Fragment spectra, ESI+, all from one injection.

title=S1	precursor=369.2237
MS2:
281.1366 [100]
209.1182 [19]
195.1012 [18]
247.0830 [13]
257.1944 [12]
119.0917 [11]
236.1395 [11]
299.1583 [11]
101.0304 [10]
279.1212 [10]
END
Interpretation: Ion formula probably C18H34NaO6+. (p = 0.69). Retention 276 s.
Annotated peaks: 195.1012 = C9H16NaO3+; 281.1366 = C13H22NaO5+ loss of C5H12O

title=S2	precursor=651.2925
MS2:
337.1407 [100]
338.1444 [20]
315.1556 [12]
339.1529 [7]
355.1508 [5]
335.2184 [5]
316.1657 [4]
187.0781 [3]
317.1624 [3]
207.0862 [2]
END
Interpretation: Tentatively CC(=O)c1ccc2c(c1)C(=O)CC1C(C)(C(=O)O)CCCC21C (C19H22O4, [2M+Na]+). Another ion of the same compound would help confirm this. (p = 0.55). Retention 279 s.
Annotated peaks: 337.1407 = C19H22NaO4+; 355.1508 = C28H19+

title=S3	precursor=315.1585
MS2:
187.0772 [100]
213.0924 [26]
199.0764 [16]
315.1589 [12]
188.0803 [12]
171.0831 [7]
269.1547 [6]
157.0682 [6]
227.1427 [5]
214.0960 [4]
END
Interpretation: Tentatively CC(=O)c1ccc2c(c1)C(=O)CC1C(C)(C(=O)O)CCCC21C (C19H22O4, [M+H]+). (p = 0.60). Retention 280 s.
Annotated peaks: 187.0772 = C12H11O2+; 199.0764 = C13H11O2+; 213.0924 = C14H13O2+; 227.1427 = C16H19O+ loss of C3H4O3; 269.1547 = C18H21O2+ loss of CH2O2; 315.1589 = C19H23O4+ (precursor)
Ranked candidates for C19H22O4 [M+H]+: CC(=O)c1ccc2c(c1)C(=O)CC1C(C)(C(=O)O)CCCC21C, p=0.60; none of these, p=0.40

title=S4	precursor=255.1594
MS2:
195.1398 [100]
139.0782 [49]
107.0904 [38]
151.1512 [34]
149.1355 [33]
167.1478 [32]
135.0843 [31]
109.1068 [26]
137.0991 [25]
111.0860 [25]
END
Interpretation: Ion formula probably C14H23O4+. Some main peaks are unassigned, so the spectrum may be mixed. Retention 282 s.

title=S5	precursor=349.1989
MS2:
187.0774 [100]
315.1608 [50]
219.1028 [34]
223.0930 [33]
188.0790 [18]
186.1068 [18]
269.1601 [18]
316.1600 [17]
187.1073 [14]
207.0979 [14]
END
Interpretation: Ion formula probably C20H29O5+. This spectrum alone may not be enough to confirm it. Retention 285 s.

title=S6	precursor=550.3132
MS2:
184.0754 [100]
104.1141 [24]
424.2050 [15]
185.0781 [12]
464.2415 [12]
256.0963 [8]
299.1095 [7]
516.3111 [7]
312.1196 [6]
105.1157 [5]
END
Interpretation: Tentatively the lipid PC 18:1;O2 (C26H50NO10P, [M+H-H2O]+). (p = 0.58). Retention 289 s.
Annotated peaks: 256.0963 = C8H19NO6P+; 464.2415 = C21H39NO8P+ loss of C5H10O

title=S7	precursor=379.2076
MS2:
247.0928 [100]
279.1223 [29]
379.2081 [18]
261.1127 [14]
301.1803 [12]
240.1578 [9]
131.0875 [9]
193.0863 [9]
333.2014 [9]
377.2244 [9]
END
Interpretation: No confident formula. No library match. Retention 290 s.

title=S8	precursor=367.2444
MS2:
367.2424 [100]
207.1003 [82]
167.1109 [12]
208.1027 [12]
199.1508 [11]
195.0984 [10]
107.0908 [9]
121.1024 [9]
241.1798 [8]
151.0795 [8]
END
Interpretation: Small ions: 121.1024 C9H13+. No confident formula. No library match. Retention 291 s.

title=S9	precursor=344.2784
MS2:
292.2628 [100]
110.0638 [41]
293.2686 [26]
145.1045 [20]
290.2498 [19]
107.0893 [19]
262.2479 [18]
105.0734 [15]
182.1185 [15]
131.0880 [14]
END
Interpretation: The ion is C19H38NO4+. Retention 296 s.

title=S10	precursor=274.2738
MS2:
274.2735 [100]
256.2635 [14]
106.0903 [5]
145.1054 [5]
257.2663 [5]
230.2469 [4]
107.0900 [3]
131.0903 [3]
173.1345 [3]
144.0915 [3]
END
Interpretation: The ion is C16H36NO2+. Retention 296 s.

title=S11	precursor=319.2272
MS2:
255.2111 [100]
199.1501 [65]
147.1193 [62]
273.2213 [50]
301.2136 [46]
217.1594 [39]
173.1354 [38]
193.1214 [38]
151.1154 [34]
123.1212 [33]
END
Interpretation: Ion formula probably C20H31O3+. A better scan would help confirm this. Retention 299 s.

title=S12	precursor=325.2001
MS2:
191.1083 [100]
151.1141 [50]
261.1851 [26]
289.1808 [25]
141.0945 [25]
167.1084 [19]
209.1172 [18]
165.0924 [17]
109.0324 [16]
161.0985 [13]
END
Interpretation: Ion C18H29O5+, likely [M+H]+ of C18H28O5; structure open. (p = 0.85). Retention 300 s.
Annotated peaks: 165.0924 = C10H13O2+; 167.1084 = C10H15O2+; 191.1083 = C12H15O2+; 209.1172 = C12H17O3+; 261.1851 = C17H25O2+ loss of CH2O2 + H2O; 289.1808 = C18H25O3+ loss of 2 H2O
Ranked candidates for C18H28O5 [M+H]+: CCCCCC(=O)CCC1C(=O)CC(O)C1CC=CCC(=O)O, p=0.07; CCCCC1C(=O)OC2OC3(C)CCC4C(C)CCC1C24OO3, p=0.04; none of these, p=0.89

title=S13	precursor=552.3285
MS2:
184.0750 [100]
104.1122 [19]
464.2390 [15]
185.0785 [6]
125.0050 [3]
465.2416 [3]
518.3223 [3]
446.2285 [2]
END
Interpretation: Tentatively the lipid LPC 18:2;O2 (C26H50NO9P, [M+H]+). A better scan would help confirm this. (p = 0.86). Retention 301 s.
Annotated peaks: 184.0750 = C5H15NO4P+

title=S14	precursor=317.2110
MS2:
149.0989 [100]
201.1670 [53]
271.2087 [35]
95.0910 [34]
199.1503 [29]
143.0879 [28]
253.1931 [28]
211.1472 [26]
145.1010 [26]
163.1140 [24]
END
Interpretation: Precursor loses CH2O2 to 271.2087. No confident formula. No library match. Retention 302 s.

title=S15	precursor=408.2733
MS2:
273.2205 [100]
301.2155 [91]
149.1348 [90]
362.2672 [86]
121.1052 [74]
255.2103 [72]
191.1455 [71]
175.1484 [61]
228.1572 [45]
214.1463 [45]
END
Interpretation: No confident formula. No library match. Retention 302 s.

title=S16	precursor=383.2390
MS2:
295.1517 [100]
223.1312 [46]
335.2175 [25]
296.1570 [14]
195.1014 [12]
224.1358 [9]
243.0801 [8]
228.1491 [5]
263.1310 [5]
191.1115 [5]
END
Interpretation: Candidate ion formulas, none certain: C16H35N2O8+ (score 0.09, explains 47%). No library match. Retention 303 s.

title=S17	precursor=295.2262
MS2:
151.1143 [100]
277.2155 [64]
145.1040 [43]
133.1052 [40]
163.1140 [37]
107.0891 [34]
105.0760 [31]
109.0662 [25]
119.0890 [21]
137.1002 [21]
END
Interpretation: The ion is C18H31O3+. Some main peaks are unassigned, so the spectrum may be mixed. Retention 305 s.

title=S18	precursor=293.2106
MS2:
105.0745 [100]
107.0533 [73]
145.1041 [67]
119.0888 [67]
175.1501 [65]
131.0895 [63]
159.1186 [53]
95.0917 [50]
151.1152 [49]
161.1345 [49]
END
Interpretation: The ion is C18H29O3+. Some main peaks are unassigned, so the spectrum may be mixed. Retention 309 s.

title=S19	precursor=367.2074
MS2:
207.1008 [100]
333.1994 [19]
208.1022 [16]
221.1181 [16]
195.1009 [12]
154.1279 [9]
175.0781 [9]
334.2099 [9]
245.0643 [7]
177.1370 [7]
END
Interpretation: Ion formula probably C18H32NaO6+. A better scan would help confirm this. (p = 0.79). Retention 314 s.
Annotated peaks: 195.1009 = C9H16NaO3+; 207.1008 = C10H16NaO3+

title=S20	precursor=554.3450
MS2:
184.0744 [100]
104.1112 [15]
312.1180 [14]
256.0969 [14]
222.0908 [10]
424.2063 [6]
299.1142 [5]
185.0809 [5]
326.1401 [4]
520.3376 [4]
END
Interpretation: Ion C26H53NO9P+, likely [M+H]+ of C26H52NO9P; structure open. (p = 0.95). Retention 315 s.
Annotated peaks: 184.0744 = C5H15NO4P+; 185.0809 = C9H13O4+; 222.0908 = C8H17NO4P+; 326.1401 = C12H25NO7P+
Ranked candidates for C26H52NO9P [M+H]+: CC(=O)OC(COCCCCCCCCCCCCCCCC(=O)O)COP(=O)([O-])OCC[N+](C)(C)C, p=0.24; CCCCCCCCC1OC1CCCCCCCC(=O)OCC(COP(=O)([O-])OCC[N+](C)(C)C)OO (in silico), p=0.05; none of these, p=0.71

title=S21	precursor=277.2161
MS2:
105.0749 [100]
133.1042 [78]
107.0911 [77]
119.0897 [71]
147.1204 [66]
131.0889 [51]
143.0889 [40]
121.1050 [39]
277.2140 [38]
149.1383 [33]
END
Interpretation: The ion is C18H29O2+. Another ion of the same compound would help confirm this. Some main peaks are unassigned, so the spectrum may be mixed. Retention 316 s.

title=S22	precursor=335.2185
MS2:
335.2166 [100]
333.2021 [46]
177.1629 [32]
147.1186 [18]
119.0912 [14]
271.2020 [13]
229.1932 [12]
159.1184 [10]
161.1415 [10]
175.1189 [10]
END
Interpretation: Small ions: 161.1415 C6H17N4O+, 159.1184 C12H15+, 147.1186 C11H15+. No confident formula. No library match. Retention 318 s.

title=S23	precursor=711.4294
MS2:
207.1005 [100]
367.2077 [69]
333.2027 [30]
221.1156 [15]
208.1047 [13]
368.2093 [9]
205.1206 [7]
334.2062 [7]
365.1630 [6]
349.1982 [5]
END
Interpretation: Ion formula probably C36H64NaO12+. (p = 0.63). Retention 319 s.
Annotated peaks: 205.1206 = C11H18NaO2+; 207.1005 = C10H16NaO3+; 221.1156 = C11H18NaO3+; 365.1630 = C19H25O7+; 367.2077 = C27H27O+

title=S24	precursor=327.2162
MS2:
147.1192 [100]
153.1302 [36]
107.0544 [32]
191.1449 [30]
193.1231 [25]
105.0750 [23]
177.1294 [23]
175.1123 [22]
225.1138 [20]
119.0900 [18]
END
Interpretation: Ion formula probably C18H31O5+. Another ion of the same compound would help confirm this. Some main peaks are unassigned, so the spectrum may be mixed. Retention 320 s.

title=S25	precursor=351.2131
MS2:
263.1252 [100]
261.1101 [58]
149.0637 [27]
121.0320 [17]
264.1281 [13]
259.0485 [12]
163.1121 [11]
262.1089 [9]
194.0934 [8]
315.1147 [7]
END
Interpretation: Ion formula probably C18H32NaO5+. A better scan would help confirm this. Some main peaks are unassigned, so the spectrum may be mixed. Retention 322 s.

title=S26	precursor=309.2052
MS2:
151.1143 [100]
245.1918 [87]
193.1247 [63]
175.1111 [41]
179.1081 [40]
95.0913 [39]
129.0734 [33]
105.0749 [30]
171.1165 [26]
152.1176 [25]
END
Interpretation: The ion is C18H29O4+. A better scan would help confirm this. Some main peaks are unassigned, so the spectrum may be mixed. Retention 330 s.

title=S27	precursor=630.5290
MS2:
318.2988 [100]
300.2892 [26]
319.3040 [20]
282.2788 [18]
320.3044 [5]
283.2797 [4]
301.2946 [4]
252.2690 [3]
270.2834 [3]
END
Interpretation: Ion formula probably C36H72NO7+. Retention 331 s.

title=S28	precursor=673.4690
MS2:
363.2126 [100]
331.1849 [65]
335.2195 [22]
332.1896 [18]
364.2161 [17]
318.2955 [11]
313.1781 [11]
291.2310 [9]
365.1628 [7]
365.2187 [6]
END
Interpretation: The ion is C40H65O8+. A better scan would help confirm this. Retention 333 s.

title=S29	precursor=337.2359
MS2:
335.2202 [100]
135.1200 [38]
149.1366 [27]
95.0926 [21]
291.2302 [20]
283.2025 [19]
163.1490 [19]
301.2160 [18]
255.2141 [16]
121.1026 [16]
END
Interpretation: The ion is C20H33O4+. A better scan would help confirm this. Retention 334 s.

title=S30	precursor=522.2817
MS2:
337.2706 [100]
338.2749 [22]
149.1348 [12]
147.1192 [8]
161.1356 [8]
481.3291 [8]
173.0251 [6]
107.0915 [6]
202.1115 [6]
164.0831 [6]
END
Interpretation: Ion formula probably C24H45NO9P+. A better scan would help confirm this. Retention 335 s.

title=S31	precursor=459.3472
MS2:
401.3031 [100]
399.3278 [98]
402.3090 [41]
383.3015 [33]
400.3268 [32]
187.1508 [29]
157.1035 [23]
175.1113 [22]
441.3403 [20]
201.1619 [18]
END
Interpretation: Precursor loses H2O to 441.3403, C2H4O2 to 399.3278. No confident formula. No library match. Retention 335 s.

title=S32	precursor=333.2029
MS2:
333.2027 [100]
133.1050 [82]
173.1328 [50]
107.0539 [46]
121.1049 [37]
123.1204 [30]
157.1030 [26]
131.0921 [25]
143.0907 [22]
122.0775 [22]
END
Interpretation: Small ions: 157.1030 C12H13+. No confident formula. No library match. Retention 337 s.

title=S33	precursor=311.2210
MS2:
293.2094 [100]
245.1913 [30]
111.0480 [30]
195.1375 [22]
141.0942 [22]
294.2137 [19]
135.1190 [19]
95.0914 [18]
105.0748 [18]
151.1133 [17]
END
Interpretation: Ion C18H31O4+, likely [M+H]+ of C18H30O4; structure open. Some main peaks are unassigned, so the spectrum may be mixed. Retention 338 s.

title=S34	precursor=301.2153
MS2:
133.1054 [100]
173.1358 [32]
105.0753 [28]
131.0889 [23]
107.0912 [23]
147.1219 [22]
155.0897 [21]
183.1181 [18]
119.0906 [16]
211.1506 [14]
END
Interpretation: The ion is C20H29O2+. Some main peaks are unassigned, so the spectrum may be mixed. Retention 338 s.

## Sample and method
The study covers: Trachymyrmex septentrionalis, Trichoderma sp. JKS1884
Instrument: maXis
Material: fungus garden
Treatment: PBS control
Extract: dichloromethane:methanol 2:1
Time: day 2
Title: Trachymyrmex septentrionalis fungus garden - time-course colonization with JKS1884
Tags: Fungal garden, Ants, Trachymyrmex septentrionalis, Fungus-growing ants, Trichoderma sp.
